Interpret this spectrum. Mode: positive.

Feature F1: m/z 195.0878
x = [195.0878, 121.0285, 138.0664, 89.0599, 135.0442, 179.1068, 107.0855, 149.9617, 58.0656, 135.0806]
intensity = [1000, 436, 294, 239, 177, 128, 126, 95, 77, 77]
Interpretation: Tentative composition C8H11N4O2+. Estimated probability 0.66. Elutes at 0.9 min.
Annotated peaks: m/z 58.0656 C3H8N+; m/z 138.0664 C6H8N3O+; m/z 195.0878 C8H11N4O2+ precursor

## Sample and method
Organism or sample type: Homo sapiens
Acquired on: Q Exactive
Sample metadata: material: human milk
Accession: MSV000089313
